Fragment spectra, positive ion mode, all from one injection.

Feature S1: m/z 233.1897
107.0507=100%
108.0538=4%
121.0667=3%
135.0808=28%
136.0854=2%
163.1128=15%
Best ion formula, uncertain: C16H25O+. This spectrum alone may not be enough to confirm it. Some main peaks are unassigned, so the spectrum may be mixed. tR 381 s.

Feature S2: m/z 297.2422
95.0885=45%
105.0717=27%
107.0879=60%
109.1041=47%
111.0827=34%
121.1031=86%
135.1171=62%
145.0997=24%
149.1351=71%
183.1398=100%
Ion formula C18H33O3+; adduct and structure open. A better scan would help confirm this. Some main peaks are unassigned, so the spectrum may be mixed. tR 391 s.

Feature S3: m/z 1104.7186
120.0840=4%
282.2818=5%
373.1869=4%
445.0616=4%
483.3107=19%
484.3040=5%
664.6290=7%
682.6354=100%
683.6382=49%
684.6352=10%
[M+H]+ of C54H106NO19P; a weak lead is MIPC-D (C24), CCCCCCCCCCCCCCCCCCCCCC(O)C(O)C(=O)NC(COP(=O)(O)OC1C(O)C(O)C(O)C(O)C1OC1OC(CO)C(O)C(O)C1O)C(O)C(O)CCCCCCCCCCCCCC or something close to it. (p = 0.52). tR 403 s.
Peak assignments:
- 282.2818 C18H36NO+
- 664.6290 C42H82NO4+
- 682.6354 C42H84NO5+
Ranked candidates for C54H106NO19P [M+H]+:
- MIPC-D (C24), CCCCCCCCCCCCCCCCCCCCCC(O)C(O)C(=O)NC(COP(=O)(O)OC1C(O)C(O)C(O)C(O)C1OC1OC(CO)C(O)C(O)C1O)C(O)C(O)CCCCCCCCCCCCCC (16%)
- other (84%)

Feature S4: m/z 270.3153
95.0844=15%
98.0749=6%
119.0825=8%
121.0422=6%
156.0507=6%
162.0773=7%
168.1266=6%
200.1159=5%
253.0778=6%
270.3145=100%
Ion formula C18H40N+; adduct and structure open. tR 405 s.

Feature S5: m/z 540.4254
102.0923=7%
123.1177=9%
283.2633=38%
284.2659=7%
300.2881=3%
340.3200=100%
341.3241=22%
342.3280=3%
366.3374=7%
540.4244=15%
C31H58NO6+; most likely C31H57NO6 as [M+H]+. No structure assigned. Class: Fatty Acyls. (p = 0.81). tR 408 s.
Peak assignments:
- 102.0923 C5H12NO+
- 123.1177 C9H15+
- 283.2633 C18H35O2+
- 340.3200 C21H42NO2+
- 366.3374 C23H44NO2+
- 540.4244 C31H58NO6+ (precursor)
Ranked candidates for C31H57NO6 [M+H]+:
- CCCCCCCCCCCCCCCC(=O)OCCN1C(C)(C)CC(OC(=O)CCC(=O)O)CC1(C)C (in silico) (23%)
- other (77%)

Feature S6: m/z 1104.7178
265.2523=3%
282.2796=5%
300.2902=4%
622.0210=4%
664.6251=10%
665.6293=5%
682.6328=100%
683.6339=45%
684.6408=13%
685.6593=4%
[M+H]+ of C54H106NO19P; a weak lead is MIPC-D (C24), CCCCCCCCCCCCCCCCCCCCCC(O)C(O)C(=O)NC(COP(=O)(O)OC1C(O)C(O)C(O)C(O)C1OC1OC(CO)C(O)C(O)C1O)C(O)C(O)CCCCCCCCCCCCCC or something close to it. (p = 0.52). tR 409 s.
Peak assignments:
- 282.2796 C18H36NO+
- 300.2902 C18H38NO2+
- 664.6251 C42H82NO4+
- 684.6408 C42H87NO3P+
Ranked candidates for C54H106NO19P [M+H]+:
- MIPC-D (C24), CCCCCCCCCCCCCCCCCCCCCC(O)C(O)C(=O)NC(COP(=O)(O)OC1C(O)C(O)C(O)C(O)C1OC1OC(CO)C(O)C(O)C1O)C(O)C(O)CCCCCCCCCCCCCC (16%)
- other (84%)

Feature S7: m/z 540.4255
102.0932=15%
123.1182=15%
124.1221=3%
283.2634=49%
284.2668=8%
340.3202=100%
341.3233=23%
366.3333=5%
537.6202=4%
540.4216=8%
C31H58NO6+; most likely C31H57NO6 as [M+H]+. No structure assigned. Class: Fatty Acyls. (p = 0.81). tR 411 s.
Peak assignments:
- 123.1182 C9H15+
- 283.2634 C18H35O2+
- 340.3202 C21H42NO2+
- 540.4216 C31H58NO6+ (precursor)
Ranked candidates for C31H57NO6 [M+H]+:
- CCCCCCCCCCCCCCCC(=O)OCCN1C(C)(C)CC(OC(=O)CCC(=O)O)CC1(C)C (in silico) (23%)
- other (77%)

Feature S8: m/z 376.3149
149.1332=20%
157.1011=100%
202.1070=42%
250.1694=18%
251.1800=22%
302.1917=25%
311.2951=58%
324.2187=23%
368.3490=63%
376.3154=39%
Fragments with one fitting formula: 157.1011 C12H13+, 149.1332 C11H17+. No confident formula. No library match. tR 415 s.

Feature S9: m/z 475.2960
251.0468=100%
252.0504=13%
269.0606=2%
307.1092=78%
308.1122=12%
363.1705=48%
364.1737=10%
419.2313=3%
C28H44O4P+; most likely C28H43O4P as [M+H]+. No structure assigned. Class: Organic phosphoric acids and derivatives. (p = 0.90). tR 416 s.
Peak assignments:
- 251.0468 C12H12O4P+
- 307.1092 C16H20O4P+
Ranked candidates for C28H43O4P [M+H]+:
- bis(2,4-ditert-butylphenyl) hydrogen phosphate, CC(C)(C)c1ccc(OP(=O)(O)Oc2ccc(C(C)(C)C)cc2C(C)(C)C)c(C(C)(C)C)c1 (30%)
- bis(2,6-ditert-butylphenyl) hydrogen phosphate, CC(C)(C)c1cccc(C(C)(C)C)c1OP(=O)(O)Oc1c(C(C)(C)C)cccc1C(C)(C)C (7%)
- CC(C)(C)CC(C)(C)c1ccc(OP(=O)(O)Oc2ccc(C(C)(C)CC(C)(C)C)cc2)cc1 (4%)
- bis(3,5-ditert-butylphenyl) hydrogen phosphate, CC(C)(C)c1cc(OP(=O)(O)Oc2cc(C(C)(C)C)cc(C(C)(C)C)c2)cc(C(C)(C)C)c1 (3%)
- other (56%)

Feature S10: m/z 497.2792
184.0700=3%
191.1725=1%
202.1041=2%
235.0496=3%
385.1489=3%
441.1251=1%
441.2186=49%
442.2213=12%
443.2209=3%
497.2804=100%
C24H41N4O5S+; most likely C24H40N4O5S as [M+H]+. No structure assigned. A better scan would help confirm this. (p = 0.73). tR 417 s.
Peak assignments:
- 441.2186 C20H33N4O5S+
- 497.2804 C24H41N4O5S+ (precursor)
Ranked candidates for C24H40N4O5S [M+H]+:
- Cc1c(C)c(S(=O)(=O)NC(N)=NCCCC(N)C(=O)OC(C)(C)C)c(C)c2c1OC(C)(C)CC2 (33%)
- Cc1c(C)c(S(=O)(=O)NC(N)=NCCCCNC(=O)OC(C)(C)C)c(C)c2c1OC(C)(C)CC2 (7%)
- other (60%)

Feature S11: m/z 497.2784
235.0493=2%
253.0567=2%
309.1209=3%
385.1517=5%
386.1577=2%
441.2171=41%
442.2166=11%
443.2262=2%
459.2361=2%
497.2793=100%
Tentatively Cc1c(C)c(S(=O)(=O)NC(N)=NCCCC(N)C(=O)OC(C)(C)C)c(C)c2c1OC(C)(C)CC2 (C24H40N4O5S, [M+H]+). A better scan would help confirm this. (p = 0.52). tR 418 s.
Peak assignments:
- 235.0493 C6H11N4O4S+
- 309.1209 C13H17N4O5+
- 441.2171 C20H33N4O5S+
- 497.2793 C24H41N4O5S+ (precursor)
Ranked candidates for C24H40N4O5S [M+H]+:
- Cc1c(C)c(S(=O)(=O)NC(N)=NCCCC(N)C(=O)OC(C)(C)C)c(C)c2c1OC(C)(C)CC2 (52%)
- other (48%)

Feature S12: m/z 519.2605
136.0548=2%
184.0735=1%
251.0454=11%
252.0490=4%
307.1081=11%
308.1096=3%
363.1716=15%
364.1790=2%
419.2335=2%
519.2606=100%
Best ion formula, uncertain: C24H40N4NaO5S+. Another ion of the same compound would help confirm this. (p = 0.62). tR 421 s.
Peak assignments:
- 136.0548 C3H10N3OS+
- 519.2606 C24H40N4NaO5S+ (precursor)

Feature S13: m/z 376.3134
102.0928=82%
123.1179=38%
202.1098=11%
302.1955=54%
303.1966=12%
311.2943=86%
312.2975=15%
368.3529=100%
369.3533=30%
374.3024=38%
Fragments with one fitting formula: 123.1179 C9H15+, 102.0928 C5H12NO+. No confident formula. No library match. tR 425 s.

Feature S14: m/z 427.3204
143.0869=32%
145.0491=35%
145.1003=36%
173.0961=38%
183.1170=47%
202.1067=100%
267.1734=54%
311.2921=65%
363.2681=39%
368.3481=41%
Ion formula C28H43O3+; adduct and structure open. A better scan would help confirm this. tR 426 s.

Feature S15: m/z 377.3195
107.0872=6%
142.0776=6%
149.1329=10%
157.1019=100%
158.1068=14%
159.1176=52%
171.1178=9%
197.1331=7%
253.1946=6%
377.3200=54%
Best ion formula, uncertain: C28H41+. (p = 0.75). tR 430 s.
Peak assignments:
- 149.1329 C11H17+
- 157.1019 C12H13+
- 159.1176 C12H15+
- 171.1178 C13H15+
- 197.1331 C15H17+
- 253.1946 C19H25+
- 377.3200 C28H41+ (precursor)

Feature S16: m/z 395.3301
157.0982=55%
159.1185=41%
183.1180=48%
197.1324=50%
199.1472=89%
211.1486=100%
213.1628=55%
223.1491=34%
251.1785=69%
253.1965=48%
Ion formula C28H43O+; adduct and structure open. tR 431 s.

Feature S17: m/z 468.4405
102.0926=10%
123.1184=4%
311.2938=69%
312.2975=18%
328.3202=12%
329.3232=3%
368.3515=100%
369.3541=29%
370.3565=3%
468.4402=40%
[M+H]+ of C29H57NO3; a weak lead is CCCCCCCCCCCCCCCCCC(=O)OCCN1C(C)(C)CC(O)CC1(C)C or something close to it. Class: Fatty Acyls. (p = 0.63). tR 435 s.
Peak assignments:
- 102.0926 C5H12NO+
- 311.2938 C20H39O2+
- 328.3202 C20H42NO2+
- 368.3515 C23H46NO2+
- 468.4402 C29H58NO3+ (precursor)
Ranked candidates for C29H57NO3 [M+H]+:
- CCCCCCCCCCCCCCCCCC(=O)OCCN1C(C)(C)CC(O)CC1(C)C (63%)
- other (37%)

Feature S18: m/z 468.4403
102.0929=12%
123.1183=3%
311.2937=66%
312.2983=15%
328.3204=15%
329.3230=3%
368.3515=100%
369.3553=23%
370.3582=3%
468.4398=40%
[M+H]+ of C29H57NO3; a weak lead is CCCCCCCCCCCCCCCCCC(=O)OCCN1C(C)(C)CC(O)CC1(C)C or something close to it. Class: Fatty Acyls. (p = 0.63). tR 435 s.
Peak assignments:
- 311.2937 C20H39O2+
- 328.3204 C20H42NO2+
- 368.3515 C23H46NO2+
- 468.4398 C29H58NO3+ (precursor)
Ranked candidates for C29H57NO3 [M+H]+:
- CCCCCCCCCCCCCCCCCC(=O)OCCN1C(C)(C)CC(O)CC1(C)C (63%)
- other (37%)

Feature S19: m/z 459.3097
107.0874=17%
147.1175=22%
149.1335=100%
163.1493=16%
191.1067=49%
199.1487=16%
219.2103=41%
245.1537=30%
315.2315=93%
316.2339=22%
C28H43O5+; most likely C28H42O5 as [M+H]+. No structure assigned. (p = 0.85). tR 437 s.
Peak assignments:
- 147.1175 C11H15+
- 149.1335 C11H17+
- 163.1493 C12H19+
- 191.1067 C12H15O2+
- 199.1487 C15H19+
- 219.2103 C16H27+
- 245.1537 C16H21O2+
- 315.2315 C21H31O2+
Ranked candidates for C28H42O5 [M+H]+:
- Chaxine B, CC(C)C(C)C=CC(C)C1CCC2C(=CC(=O)OC3(C)CCC(O)CC3=O)C(=O)CCC21C (19%)
- other (81%)

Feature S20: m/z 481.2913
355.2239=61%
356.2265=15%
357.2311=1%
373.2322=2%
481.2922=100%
C28H42NaO5+; most likely C28H42O5 as [M+Na]+. No structure assigned. (p = 0.79). tR 438 s.
Peak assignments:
- 355.2239 C21H32NaO3+
- 481.2922 C28H42NaO5+ (precursor)
Ranked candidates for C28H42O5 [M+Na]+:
- Chaxine B, CC(C)C(C)C=CC(C)C1CCC2C(=CC(=O)OC3(C)CCC(O)CC3=O)C(=O)CCC21C (30%)
- CC(C)C(C)C=CC(C)C1CCC2C(=CC(=O)OC3CCC(C)(O)C(=O)C3)C(=O)CCC21C (3%)
- other (67%)

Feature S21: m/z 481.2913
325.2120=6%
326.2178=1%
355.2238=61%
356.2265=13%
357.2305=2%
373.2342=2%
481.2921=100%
C28H42NaO5+; most likely C28H42O5 as [M+Na]+. No structure assigned. A better scan would help confirm this. (p = 0.74). tR 440 s.
Peak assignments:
- 355.2238 C21H32NaO3+
- 481.2921 C28H42NaO5+ (precursor)
Ranked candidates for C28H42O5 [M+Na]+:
- Chaxine B, CC(C)C(C)C=CC(C)C1CCC2C(=CC(=O)OC3(C)CCC(O)CC3=O)C(=O)CCC21C (29%)
- other (71%)

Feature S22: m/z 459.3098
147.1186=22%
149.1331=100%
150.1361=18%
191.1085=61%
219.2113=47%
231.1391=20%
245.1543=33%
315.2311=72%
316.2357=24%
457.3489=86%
C28H43O5+; most likely C28H42O5 as [M+H]+. No structure assigned. A better scan would help confirm this. (p = 0.79). tR 440 s.
Peak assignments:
- 149.1331 C11H17+
- 191.1085 C12H15O2+
- 219.2113 C16H27+
- 231.1391 C15H19O2+
- 245.1543 C16H21O2+
- 315.2311 C21H31O2+
Ranked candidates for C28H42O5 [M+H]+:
- Chaxine B, CC(C)C(C)C=CC(C)C1CCC2C(=CC(=O)OC3(C)CCC(O)CC3=O)C(=O)CCC21C (15%)
- other (85%)

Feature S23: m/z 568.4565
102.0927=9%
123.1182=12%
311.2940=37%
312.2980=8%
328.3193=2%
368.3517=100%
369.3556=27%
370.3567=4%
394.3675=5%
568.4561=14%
C33H62NO6+; most likely C33H61NO6 as [M+H]+. No structure assigned. (p = 0.88). tR 441 s.
Peak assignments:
- 102.0927 C5H12NO+
- 123.1182 C9H15+
- 311.2940 C20H39O2+
- 368.3517 C23H46NO2+
- 394.3675 C25H48NO2+
- 568.4561 C33H62NO6+ (precursor)
Ranked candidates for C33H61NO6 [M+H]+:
- CCCCCCCCCCCCCCCCCC(=O)OCCN1C(C)(C)CC(OC(=O)CCC(=O)O)CC1(C)C (in silico) (22%)
- other (78%)

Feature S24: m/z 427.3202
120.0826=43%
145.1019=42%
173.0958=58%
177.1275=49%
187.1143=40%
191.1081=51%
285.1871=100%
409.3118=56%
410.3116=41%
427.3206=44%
Mass differences fit H2O to 409.3118. Fragments with one fitting formula: 145.1019 C11H13+. No confident formula. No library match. tR 441 s.

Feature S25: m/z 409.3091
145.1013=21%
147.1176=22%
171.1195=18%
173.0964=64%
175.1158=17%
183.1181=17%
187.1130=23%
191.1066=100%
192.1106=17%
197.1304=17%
Best ion formula, uncertain: C28H41O2+. (p = 0.79). tR 442 s.
Peak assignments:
- 145.1013 C11H13+
- 147.1176 C11H15+
- 173.0964 C12H13O+
- 183.1181 C14H15+
- 187.1130 C13H15O+
- 191.1066 C12H15O2+

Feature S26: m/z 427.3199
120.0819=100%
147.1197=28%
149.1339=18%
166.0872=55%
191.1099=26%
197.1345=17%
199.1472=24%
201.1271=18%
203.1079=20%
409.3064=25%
Fragments with one fitting formula: 149.1339 C11H17+, 120.0819 C8H10N+. Often a marker: 120.0819 (phenylalanine immonium); isomers are possible. No confident formula. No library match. tR 443 s.

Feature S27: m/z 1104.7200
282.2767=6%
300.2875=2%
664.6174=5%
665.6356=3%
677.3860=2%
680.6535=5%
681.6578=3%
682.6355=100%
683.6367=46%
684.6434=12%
[M+H]+ of C54H106NO19P; a weak lead is MIPC-D (C24), CCCCCCCCCCCCCCCCCCCCCC(O)C(O)C(=O)NC(COP(=O)(O)OC1C(O)C(O)C(O)C(O)C1OC1OC(CO)C(O)C(O)C1O)C(O)C(O)CCCCCCCCCCCCCC or something close to it. (p = 0.52). tR 450 s.
Peak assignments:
- 682.6355 C42H84NO5+
- 684.6434 C42H87NO3P+
Ranked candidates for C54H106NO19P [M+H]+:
- MIPC-D (C24), CCCCCCCCCCCCCCCCCCCCCC(O)C(O)C(=O)NC(COP(=O)(O)OC1C(O)C(O)C(O)C(O)C1OC1OC(CO)C(O)C(O)C1O)C(O)C(O)CCCCCCCCCCCCCC (17%)
- other (83%)

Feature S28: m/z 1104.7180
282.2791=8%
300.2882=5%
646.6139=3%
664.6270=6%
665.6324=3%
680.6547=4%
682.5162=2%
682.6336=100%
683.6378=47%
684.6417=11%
[M+H]+ of C54H106NO19P; a weak lead is MIPC-D (C24), CCCCCCCCCCCCCCCCCCCCCC(O)C(O)C(=O)NC(COP(=O)(O)OC1C(O)C(O)C(O)C(O)C1OC1OC(CO)C(O)C(O)C1O)C(O)C(O)CCCCCCCCCCCCCC or something close to it. (p = 0.52). tR 452 s.
Peak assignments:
- 282.2791 C18H36NO+
- 664.6270 C42H82NO4+
- 682.6336 C42H84NO5+
Ranked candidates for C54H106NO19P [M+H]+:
- MIPC-D (C24), CCCCCCCCCCCCCCCCCCCCCC(O)C(O)C(=O)NC(COP(=O)(O)OC1C(O)C(O)C(O)C(O)C1OC1OC(CO)C(O)C(O)C1O)C(O)C(O)CCCCCCCCCCCCCC (17%)
- other (83%)

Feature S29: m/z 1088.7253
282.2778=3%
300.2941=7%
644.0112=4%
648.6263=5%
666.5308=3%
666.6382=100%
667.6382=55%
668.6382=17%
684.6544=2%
Best ion formula, uncertain: C54H107NO18P+. Class: Sphingolipids. (p = 0.73). tR 454 s.
Ranked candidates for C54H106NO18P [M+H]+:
- MIPC t18:0/24:0, CCCCCCCCCCCCCCCCCCCCCCC(O)C(=O)NC(COP(=O)(O)OC1C(O)C(O)C(O)C(O)C1OC1OC(CO)C(O)C(O)C1O)C(O)C(O)CCCCCCCCCCCCCC (16%)
- other (84%)

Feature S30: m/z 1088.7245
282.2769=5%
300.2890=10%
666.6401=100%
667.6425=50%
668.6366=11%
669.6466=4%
Best ion formula, uncertain: C54H107NO18P+. Class: Sphingolipids. (p = 0.73). tR 455 s.
Peak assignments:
- 300.2890 C18H38NO2+
- 666.6401 C42H84NO4+
Ranked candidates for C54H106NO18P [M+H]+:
- MIPC t18:0/24:0, CCCCCCCCCCCCCCCCCCCCCCC(O)C(=O)NC(COP(=O)(O)OC1C(O)C(O)C(O)C(O)C1OC1OC(CO)C(O)C(O)C1O)C(O)C(O)CCCCCCCCCCCCCC (16%)
- other (84%)

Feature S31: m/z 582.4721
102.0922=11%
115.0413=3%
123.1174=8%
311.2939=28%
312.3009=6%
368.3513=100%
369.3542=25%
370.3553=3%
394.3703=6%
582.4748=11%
Ion formula C34H64NO6+; adduct and structure open. A better scan would help confirm this. (p = 0.91). tR 470 s.
Peak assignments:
- 102.0922 C5H12NO+
- 123.1174 C9H15+
- 311.2939 C20H39O2+
- 368.3513 C23H46NO2+
- 394.3703 C25H48NO2+
- 582.4748 C34H64NO6+ (precursor)

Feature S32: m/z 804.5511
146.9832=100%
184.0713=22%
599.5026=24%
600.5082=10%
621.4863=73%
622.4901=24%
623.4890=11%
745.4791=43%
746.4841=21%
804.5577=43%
A weak lead: PC 36:4, C44H80NO8P, [M+Na]+. (p = 0.59). tR 485 s.
Peak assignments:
- 146.9832 C2H5NaO4P+
- 745.4791 C41H71NaO8P+
- 804.5577 C44H80NNaO8P+ (precursor)

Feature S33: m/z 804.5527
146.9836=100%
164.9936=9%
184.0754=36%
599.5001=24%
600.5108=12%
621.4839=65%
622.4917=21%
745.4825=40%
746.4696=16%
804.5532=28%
A weak lead: PC 36:4, C44H80NO8P, [M+Na]+. (p = 0.58). tR 487 s.
Peak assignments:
- 146.9836 C4H4O4P+
- 164.9936 C2H7NaO5P+
- 184.0754 C12H10NO+
- 622.4917 C35H70NNaO4P+
- 745.4825 C41H71NaO8P+
- 804.5532 C44H80NNaO8P+ (precursor)

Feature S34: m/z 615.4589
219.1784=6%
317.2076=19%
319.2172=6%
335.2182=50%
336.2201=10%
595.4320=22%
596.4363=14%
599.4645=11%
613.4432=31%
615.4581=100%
Best ion formula, uncertain: C36H64NaO6+. tR 489 s.

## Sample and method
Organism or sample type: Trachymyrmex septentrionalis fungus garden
Instrument: maXis
Extract: dichloromethane:methanol 2:1
Material: fungus garden
Method: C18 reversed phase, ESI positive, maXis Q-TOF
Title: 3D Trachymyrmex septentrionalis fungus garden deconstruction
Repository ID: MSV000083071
